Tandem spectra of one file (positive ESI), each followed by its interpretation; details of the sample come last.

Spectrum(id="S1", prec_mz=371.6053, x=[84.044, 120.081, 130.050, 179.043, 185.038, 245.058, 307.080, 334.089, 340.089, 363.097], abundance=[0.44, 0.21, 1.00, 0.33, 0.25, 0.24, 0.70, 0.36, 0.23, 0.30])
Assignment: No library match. No confident formula. Small ions: 130.050 C5H8NO3+, 120.081 C8H10N+, 84.044 C4H6NO+. Often a marker: 120.081 (phenylalanine immonium), 84.044 (glutamate or glutamine fragment); isomers are possible. Retention 71 s.

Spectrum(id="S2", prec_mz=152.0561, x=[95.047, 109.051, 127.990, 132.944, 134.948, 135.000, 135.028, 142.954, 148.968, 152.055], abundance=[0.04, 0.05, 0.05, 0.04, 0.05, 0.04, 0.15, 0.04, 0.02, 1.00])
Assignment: Composition C5H6N5O+; not identified further. This scan alone may not settle the call. Retention 72 s.

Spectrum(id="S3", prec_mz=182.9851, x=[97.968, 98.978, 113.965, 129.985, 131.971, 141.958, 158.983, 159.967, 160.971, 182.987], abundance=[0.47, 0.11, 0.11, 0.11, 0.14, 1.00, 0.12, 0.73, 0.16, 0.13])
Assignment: Reads as inorganic or metal-containing ion. Retention 73 s.

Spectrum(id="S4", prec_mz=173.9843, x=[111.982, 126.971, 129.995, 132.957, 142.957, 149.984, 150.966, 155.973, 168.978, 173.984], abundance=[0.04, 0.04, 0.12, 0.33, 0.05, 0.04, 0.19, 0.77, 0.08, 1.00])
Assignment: Reads as inorganic or metal-containing ion. Retention 74 s.

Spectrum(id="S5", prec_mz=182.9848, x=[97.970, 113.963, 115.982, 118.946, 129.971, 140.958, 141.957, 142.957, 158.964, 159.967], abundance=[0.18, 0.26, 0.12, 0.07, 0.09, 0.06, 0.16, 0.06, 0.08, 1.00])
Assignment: Reads as inorganic or metal-containing ion. Retention 74 s.

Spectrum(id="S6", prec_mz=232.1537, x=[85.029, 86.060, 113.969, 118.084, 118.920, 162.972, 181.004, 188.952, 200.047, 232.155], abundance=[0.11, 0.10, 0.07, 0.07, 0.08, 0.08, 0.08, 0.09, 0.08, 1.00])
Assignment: Tentative composition C11H22NO4+. Retention 74 s.

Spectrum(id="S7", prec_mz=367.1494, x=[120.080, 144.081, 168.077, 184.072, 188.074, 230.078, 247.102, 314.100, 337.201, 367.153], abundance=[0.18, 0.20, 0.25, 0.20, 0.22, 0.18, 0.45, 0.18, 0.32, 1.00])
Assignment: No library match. No confident formula. Small ions: 144.081 C10H10N+, 120.080 C8H10N+. Often a marker: 120.080 (phenylalanine immonium); isomers are possible. Retention 74 s.

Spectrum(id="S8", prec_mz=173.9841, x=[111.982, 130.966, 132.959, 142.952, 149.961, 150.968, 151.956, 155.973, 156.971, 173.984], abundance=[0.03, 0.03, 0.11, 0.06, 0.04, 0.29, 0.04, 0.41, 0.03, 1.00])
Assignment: Reads as inorganic or metal-containing ion. Retention 75 s.

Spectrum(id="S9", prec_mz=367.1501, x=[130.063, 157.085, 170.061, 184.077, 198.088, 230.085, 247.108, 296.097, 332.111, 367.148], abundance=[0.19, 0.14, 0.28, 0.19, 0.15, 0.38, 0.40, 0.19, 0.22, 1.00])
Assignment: Composition C17H23N2O7+; not identified further. This scan alone may not settle the call. Retention 75 s.

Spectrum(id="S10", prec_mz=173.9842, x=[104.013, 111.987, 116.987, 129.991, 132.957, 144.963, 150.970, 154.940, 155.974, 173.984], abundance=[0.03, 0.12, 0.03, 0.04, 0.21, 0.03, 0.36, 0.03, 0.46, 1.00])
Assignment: Reads as inorganic or metal-containing ion. Retention 77 s.

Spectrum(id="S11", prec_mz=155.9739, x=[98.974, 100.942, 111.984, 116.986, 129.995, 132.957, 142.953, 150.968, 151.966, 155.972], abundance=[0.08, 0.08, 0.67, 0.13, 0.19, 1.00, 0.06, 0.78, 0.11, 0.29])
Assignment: Reads as inorganic or metal-containing ion. Retention 77 s.

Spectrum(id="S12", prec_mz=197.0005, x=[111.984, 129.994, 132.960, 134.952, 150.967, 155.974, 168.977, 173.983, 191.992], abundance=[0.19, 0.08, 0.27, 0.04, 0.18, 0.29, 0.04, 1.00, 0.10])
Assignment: Reads as inorganic or metal-containing ion. Retention 77 s.

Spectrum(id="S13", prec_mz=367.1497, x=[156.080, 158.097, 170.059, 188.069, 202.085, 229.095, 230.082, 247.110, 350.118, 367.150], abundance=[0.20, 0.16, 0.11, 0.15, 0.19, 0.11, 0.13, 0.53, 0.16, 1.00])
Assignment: Tentative composition C17H23N2O7+. This scan alone may not settle the call. Retention 77 s.

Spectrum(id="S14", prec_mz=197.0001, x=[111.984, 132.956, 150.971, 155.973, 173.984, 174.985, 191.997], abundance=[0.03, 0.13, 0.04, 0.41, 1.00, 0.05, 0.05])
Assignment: Reads as inorganic or metal-containing ion. Retention 78 s.

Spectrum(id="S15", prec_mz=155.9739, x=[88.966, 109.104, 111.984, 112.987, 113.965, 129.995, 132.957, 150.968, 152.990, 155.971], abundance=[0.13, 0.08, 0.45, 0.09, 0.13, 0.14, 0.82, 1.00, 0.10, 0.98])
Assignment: Reads as inorganic or metal-containing ion. Retention 78 s.

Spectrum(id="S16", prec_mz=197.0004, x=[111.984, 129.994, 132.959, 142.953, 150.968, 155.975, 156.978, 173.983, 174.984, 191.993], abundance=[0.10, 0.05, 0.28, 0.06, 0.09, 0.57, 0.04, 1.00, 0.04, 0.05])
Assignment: Reads as inorganic or metal-containing ion. Retention 79 s.

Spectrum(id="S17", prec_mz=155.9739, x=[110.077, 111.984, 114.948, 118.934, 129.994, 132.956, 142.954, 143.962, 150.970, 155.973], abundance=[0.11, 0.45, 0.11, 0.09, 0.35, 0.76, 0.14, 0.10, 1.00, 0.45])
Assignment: Reads as inorganic or metal-containing ion. Retention 80 s.

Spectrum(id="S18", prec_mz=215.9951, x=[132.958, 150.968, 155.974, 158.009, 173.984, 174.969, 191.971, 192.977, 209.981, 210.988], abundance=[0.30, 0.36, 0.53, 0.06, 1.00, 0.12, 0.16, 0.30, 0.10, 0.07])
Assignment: Reads as inorganic or metal-containing ion. Retention 87 s.

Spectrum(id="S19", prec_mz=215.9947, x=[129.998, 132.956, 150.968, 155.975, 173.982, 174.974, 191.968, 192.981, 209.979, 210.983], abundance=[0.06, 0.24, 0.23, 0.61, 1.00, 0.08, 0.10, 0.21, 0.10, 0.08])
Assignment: Reads as inorganic or metal-containing ion. Retention 88 s.

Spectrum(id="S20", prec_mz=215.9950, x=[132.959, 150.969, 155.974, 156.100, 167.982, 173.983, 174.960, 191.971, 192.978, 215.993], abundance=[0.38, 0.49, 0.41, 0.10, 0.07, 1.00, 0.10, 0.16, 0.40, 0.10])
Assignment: Reads as inorganic or metal-containing ion. Retention 89 s.

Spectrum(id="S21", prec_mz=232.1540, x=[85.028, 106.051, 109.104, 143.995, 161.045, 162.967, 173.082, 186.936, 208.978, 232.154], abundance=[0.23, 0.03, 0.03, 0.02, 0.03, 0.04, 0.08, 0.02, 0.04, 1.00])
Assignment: Composition C11H22NO4+; not identified further. Retention 91 s.

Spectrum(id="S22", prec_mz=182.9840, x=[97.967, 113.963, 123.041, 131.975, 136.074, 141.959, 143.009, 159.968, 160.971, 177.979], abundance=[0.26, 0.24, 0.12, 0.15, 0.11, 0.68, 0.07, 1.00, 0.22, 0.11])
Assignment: Reads as inorganic or metal-containing ion. Retention 94 s.

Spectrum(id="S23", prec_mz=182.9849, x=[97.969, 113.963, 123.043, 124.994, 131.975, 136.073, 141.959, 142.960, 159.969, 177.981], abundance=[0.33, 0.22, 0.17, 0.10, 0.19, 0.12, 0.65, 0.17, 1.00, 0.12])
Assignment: Reads as inorganic or metal-containing ion. Retention 94 s.

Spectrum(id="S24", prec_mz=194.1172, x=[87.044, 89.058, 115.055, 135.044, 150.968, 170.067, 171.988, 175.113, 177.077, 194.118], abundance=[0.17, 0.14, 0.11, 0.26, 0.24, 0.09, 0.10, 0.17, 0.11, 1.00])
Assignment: Tentative composition C11H16NO2+. Retention 95 s.

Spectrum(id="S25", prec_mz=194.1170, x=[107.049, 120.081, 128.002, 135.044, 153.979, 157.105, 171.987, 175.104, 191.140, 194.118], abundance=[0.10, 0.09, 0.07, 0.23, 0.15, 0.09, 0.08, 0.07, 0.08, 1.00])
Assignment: Likely formula C11H15NO2 ([M+H]+, ion C11H16NO2+). Retention 96 s.

Spectrum(id="S26", prec_mz=261.1442, x=[84.045, 86.095, 130.047, 132.102, 133.105, 193.085, 198.113, 220.116, 244.119, 261.143], abundance=[0.05, 0.14, 0.07, 0.34, 0.05, 0.03, 0.08, 0.03, 0.13, 1.00], assignment=["", "C5H12N+ (C6H9NO5 lost)", "", "C6H14NO2+ (C5H7NO3 lost)", "", "", "", "C9H18NO5+ (C2H3N lost)", "", "C11H21N2O5+ (precursor)"])
Assignment: [M+H]+ of C11H20N2O5; a weak lead is gamma-Glutamylleucine, CC(C)CC(NC(=O)CCC(N)C(=O)O)C(=O)O or something close to it. Class: Carboxylic acids and derivatives. This scan alone may not settle the call. Retention 109 s.
Candidates for C11H20N2O5 [M+H]+, with the chance of each: gamma-Glutamylleucine, CC(C)CC(NC(=O)CCC(N)C(=O)O)C(=O)O: 0.39; gamma-Glu-Ile, CCC(C)C(NC(=O)CCC(N)C(=O)O)C(=O)O: 0.24; Glu-Leu, CC(C)CC(NC(=O)C(N)CCC(=O)O)C(=O)O: 0.06; something else: 0.31

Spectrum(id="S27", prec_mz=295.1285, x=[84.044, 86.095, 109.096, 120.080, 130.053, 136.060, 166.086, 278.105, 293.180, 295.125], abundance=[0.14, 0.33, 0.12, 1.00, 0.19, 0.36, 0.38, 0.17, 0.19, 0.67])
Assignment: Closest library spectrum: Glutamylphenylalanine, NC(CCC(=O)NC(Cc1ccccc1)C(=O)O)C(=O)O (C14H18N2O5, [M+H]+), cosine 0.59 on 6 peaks; too weak to name it. Formula candidates: C14H19N2O5+ (45% of fragment height). Top candidate: [M+H]+ of C14H18N2O5. If C14H19N2O5+: peaks explained: 166.086 C9H12NO2+, 136.060 C4H10NO4+, 120.080 C8H10N+, 84.044 C4H6NO+. Mass differences fit C5H7NO3 to 166.086. Retention 112 s.

Spectrum(id="S28", prec_mz=377.1460, x=[86.097, 104.052, 172.086, 198.064, 216.075, 243.088, 247.073, 359.137, 375.199, 377.145], abundance=[0.03, 0.05, 0.07, 0.04, 0.06, 0.32, 0.04, 0.03, 0.05, 1.00], assignment=["C5H12N+", "", "C10H10N3+", "", "C11H10N3O2+ (C6H11NO4 lost)", "C12H11N4O2+ (C5H10O4 lost)", "C15H9N3O+•", "", "", "C17H21N4O6+ (precursor)"])
Assignment: Tentatively Riboflavin, Cc1cc2nc3c(=O)[nH]c(=O)nc-3n(CC(O)C(O)C(O)CO)c2cc1C (C17H20N4O6, [M+H]+). Class: Pteridines and derivatives. Retention 117 s.
Candidates for C17H20N4O6 [M+H]+, with the chance of each: Riboflavin, Cc1cc2nc3c(=O)[nH]c(=O)nc-3n(CC(O)C(O)C(O)CO)c2cc1C: 0.58; Cc1ccc2c(nc3c(=O)[nH]c(=O)nc-3n2CC(O)C(O)C(O)CO)c1C: 0.10; something else: 0.32

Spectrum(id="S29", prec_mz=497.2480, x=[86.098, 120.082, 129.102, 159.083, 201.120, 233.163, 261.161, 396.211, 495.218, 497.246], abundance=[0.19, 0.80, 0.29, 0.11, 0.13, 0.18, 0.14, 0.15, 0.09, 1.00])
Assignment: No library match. No confident formula. Small ions: 129.102 C6H13N2O+. Retention 121 s.

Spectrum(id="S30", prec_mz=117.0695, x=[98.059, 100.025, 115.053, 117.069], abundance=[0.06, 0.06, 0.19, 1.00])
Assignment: Tentative composition C9H9+. Retention 134 s.

Spectrum(id="S31", prec_mz=197.1170, x=[132.956, 133.100, 135.116, 155.973, 161.096, 173.984, 174.984, 179.106, 194.071, 197.116], abundance=[0.05, 0.09, 0.10, 0.04, 0.04, 0.11, 0.03, 0.36, 0.02, 1.00], assignment=["", "C10H13+ (CH2O2 + H2O lost)", "C10H15+ (CH2O3 lost)", "", "C11H13O+ (2 H2O lost)", "", "", "C11H15O2+ (H2O lost)", "", "C11H17O3+ (precursor)"])
Assignment: [M+H]+ of C11H16O3, probably Loliolide, CC1(C)CC(O)CC2(C)OC(=O)C=C12. Retention 136 s.
Candidates for C11H16O3 [M+H]+, with the chance of each: Loliolide, CC1(C)CC(O)CC2(C)OC(=O)C=C12: 0.84; something else: 0.16

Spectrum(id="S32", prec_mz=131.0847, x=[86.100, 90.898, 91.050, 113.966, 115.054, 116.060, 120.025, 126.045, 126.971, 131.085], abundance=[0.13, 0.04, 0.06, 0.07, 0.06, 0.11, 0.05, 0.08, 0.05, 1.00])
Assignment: Tentative composition C10H11+. This scan alone may not settle the call. Retention 146 s.

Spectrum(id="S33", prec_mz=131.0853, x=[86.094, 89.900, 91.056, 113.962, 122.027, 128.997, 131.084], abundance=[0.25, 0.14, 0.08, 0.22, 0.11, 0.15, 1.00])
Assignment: Tentative composition C10H11+. May be an in-source fragment. Retention 159 s.

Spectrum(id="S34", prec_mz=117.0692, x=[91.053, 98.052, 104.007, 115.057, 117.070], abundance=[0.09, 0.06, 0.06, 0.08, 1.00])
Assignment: Composition C9H9+; not identified further. This scan alone may not settle the call. Retention 161 s.

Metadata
Sample origin: Mus musculus
Instrument: Bruker impact HD (Q-TOF)
Sample metadata: time: embryonic day 15.5
Dataset: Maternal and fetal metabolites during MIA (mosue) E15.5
Keywords: pregnancy, microbiome, fetomaternal, E15.5
